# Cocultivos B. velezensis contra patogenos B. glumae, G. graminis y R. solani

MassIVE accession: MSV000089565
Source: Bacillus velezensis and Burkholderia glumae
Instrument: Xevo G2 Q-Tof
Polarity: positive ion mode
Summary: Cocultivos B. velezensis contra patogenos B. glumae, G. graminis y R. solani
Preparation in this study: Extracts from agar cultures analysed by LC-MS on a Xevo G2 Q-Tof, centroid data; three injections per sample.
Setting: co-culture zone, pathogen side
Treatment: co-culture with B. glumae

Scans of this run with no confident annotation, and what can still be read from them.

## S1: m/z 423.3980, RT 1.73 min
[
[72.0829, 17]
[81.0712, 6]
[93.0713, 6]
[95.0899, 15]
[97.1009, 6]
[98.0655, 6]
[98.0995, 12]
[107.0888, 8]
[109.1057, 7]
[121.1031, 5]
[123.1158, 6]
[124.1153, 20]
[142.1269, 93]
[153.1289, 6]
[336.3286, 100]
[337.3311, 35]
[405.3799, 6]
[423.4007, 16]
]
C26H51N2O2+; most likely C26H50N2O2 as [M+H]+. No structure assigned. Some main peaks are unassigned, so the spectrum may be mixed.

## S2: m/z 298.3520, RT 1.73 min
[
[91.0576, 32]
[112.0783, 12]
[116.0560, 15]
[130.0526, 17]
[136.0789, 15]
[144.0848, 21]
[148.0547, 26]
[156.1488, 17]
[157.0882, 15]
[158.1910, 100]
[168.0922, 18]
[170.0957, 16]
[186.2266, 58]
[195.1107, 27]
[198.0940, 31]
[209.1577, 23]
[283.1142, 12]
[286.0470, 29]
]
No annotation.

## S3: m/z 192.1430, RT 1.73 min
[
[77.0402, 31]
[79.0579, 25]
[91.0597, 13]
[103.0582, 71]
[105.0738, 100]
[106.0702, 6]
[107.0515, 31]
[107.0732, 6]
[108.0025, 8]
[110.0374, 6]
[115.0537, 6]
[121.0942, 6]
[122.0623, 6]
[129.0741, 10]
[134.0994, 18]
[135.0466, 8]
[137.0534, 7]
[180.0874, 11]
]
Best ion formula, uncertain: C9H22NOS+.
Assigned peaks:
103.0582: C5H11S+ (C4H11NO lost)
105.0738: C5H13S+ (C4H9NO lost)
106.0702: C4H12NS+ (C5H10O lost)
129.0741: C7H13S+ (C2H9NO lost)

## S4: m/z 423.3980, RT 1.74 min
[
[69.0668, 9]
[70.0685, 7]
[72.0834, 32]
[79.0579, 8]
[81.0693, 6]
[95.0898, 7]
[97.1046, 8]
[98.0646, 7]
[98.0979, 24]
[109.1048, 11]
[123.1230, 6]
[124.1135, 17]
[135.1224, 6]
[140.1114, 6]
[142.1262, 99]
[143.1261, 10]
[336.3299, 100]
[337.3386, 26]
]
C26H51N2O2+; most likely C26H50N2O2 as [M+H]+. No structure assigned. Some main peaks are unassigned, so the spectrum may be mixed.

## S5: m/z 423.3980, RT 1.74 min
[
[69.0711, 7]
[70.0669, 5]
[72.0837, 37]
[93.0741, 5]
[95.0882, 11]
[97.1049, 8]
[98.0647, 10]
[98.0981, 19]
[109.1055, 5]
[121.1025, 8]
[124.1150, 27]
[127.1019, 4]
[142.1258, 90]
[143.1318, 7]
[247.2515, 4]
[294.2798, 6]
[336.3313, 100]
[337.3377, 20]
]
C26H51N2O2+; most likely C26H50N2O2 as [M+H]+. No structure assigned. Some main peaks are unassigned, so the spectrum may be mixed.

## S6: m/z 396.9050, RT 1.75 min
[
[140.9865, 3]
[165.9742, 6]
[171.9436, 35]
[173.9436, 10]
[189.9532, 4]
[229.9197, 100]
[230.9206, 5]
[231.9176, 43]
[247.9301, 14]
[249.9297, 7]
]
Likely inorganic or metal-containing ion.

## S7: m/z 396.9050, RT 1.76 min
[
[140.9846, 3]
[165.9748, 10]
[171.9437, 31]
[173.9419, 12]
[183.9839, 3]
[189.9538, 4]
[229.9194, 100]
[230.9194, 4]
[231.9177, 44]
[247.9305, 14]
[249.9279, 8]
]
Likely inorganic or metal-containing ion.

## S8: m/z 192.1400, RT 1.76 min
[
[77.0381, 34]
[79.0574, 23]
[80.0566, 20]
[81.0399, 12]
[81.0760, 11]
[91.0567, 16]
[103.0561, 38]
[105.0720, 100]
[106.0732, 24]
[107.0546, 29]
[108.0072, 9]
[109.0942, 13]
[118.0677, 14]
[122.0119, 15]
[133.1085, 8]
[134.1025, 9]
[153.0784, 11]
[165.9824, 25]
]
Best ion formula, uncertain: C12H18NO+. Some main peaks are unassigned, so the spectrum may be mixed.

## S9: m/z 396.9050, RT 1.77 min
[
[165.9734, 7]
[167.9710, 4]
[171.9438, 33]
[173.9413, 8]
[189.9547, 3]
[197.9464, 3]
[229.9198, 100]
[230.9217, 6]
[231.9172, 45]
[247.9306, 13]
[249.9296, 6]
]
Likely inorganic or metal-containing ion.

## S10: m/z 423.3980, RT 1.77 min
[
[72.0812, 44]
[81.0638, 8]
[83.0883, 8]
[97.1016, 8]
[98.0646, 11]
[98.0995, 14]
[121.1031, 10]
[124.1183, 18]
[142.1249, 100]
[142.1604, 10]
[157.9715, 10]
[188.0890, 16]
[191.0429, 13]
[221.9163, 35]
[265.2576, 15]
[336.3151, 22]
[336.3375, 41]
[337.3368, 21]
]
Ion formula C26H51N2O2+; adduct and structure open. This scan alone may not settle the call. Some main peaks are unassigned, so the spectrum may be mixed.

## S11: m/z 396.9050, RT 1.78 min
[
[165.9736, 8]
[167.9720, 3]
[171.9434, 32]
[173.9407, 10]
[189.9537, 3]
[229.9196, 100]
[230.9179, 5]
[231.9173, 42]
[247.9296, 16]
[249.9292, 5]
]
Likely inorganic or metal-containing ion.

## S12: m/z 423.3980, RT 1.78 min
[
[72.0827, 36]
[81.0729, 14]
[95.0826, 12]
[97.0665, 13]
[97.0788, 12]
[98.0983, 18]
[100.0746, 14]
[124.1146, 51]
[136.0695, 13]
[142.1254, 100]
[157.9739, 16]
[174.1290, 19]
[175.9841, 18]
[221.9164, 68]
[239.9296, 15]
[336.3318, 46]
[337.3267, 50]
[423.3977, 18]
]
Ion formula C26H51N2O2+; adduct and structure open. This scan alone may not settle the call. Some main peaks are unassigned, so the spectrum may be mixed.

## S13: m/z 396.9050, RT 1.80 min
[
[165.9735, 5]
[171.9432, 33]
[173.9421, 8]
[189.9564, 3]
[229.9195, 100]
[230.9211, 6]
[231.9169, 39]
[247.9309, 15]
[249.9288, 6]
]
Likely inorganic or metal-containing ion.

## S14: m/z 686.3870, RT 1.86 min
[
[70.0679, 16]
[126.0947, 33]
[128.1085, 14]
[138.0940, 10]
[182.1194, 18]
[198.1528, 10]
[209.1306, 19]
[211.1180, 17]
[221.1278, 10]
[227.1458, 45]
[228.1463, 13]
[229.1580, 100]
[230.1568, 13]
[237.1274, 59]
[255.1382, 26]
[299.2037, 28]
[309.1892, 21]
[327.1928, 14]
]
By mass alone: 128.1085 C7H14NO+.

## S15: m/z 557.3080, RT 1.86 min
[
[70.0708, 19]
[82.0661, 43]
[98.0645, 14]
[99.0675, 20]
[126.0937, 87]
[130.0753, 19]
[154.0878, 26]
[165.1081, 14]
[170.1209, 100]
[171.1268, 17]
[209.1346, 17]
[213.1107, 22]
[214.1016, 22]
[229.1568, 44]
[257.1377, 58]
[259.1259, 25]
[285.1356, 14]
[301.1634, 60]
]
By mass alone: 154.0878 C8H12NO2+, 82.0661 C5H8N+.

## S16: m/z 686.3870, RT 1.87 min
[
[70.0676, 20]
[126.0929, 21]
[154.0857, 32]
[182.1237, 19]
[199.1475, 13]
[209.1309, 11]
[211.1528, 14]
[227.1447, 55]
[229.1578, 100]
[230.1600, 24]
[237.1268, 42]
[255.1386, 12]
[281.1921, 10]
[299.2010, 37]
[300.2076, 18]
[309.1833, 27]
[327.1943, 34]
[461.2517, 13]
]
By mass alone: 126.0929 C7H12NO+.

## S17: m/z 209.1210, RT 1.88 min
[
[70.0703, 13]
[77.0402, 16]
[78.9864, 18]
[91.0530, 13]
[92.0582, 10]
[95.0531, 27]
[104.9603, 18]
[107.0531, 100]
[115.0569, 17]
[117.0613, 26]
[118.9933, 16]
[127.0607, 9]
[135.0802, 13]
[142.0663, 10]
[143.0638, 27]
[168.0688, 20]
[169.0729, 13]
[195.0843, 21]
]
By mass alone: 142.0663 C10H8N+.

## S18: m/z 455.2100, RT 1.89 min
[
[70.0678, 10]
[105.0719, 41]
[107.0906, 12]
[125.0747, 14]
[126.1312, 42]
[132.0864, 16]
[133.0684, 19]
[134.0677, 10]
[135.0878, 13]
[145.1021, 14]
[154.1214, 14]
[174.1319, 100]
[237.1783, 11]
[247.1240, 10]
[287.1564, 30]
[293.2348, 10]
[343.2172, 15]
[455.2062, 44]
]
By mass alone: 145.1021 C11H13+.

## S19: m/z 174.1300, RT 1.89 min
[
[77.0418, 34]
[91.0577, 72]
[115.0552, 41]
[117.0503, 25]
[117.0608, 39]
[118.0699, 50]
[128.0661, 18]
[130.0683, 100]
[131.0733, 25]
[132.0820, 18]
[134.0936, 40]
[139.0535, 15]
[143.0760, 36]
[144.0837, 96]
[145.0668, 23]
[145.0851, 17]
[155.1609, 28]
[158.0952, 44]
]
Neutral losses: C3H6 to 132.0820, C3H9N to 115.0552. By mass alone: 132.0820 C9H10N+, 115.0552 C9H7+.

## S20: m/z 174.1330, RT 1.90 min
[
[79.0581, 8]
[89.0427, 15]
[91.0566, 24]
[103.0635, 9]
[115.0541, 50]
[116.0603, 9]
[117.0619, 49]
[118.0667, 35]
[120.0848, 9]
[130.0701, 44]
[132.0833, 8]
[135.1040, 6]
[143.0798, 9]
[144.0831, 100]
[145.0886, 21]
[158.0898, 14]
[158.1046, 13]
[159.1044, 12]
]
Not annotated.

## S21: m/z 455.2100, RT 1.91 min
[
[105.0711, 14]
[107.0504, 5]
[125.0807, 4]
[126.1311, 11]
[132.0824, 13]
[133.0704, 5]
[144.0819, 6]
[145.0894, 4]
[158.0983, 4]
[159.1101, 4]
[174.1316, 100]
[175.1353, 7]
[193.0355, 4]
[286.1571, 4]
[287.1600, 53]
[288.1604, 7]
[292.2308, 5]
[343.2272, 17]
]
By mass alone: 144.0819 C10H10N+, 132.0824 C9H10N+, 105.0711 C8H9+.

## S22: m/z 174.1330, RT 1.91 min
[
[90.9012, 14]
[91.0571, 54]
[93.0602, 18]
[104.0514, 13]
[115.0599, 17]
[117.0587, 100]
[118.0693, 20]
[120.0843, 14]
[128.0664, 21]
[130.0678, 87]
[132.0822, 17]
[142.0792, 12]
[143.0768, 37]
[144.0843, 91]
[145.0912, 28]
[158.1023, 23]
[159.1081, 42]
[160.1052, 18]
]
Neutral losses: C4H8 to 118.0693, C3H9N to 115.0599.

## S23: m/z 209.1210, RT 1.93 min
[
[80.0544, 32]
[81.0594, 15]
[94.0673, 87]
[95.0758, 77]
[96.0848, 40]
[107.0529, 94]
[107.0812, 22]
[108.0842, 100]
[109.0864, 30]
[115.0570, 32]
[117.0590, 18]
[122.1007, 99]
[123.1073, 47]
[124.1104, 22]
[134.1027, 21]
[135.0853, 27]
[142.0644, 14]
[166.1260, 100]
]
Not annotated.

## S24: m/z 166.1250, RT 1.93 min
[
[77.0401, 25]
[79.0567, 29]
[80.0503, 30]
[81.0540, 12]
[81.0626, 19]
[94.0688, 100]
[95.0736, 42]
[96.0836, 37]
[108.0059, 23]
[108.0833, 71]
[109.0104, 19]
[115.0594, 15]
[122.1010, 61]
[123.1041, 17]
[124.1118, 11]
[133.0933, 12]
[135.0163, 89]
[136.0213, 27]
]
Best ion formula, uncertain: C10H16NO+. Some main peaks are unassigned, so the spectrum may be mixed.

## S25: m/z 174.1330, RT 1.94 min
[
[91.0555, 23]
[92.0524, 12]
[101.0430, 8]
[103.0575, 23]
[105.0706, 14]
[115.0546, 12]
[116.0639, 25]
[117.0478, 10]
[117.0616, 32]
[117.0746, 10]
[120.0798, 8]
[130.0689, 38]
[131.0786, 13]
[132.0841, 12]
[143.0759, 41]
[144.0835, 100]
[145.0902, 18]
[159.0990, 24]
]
Unknown.
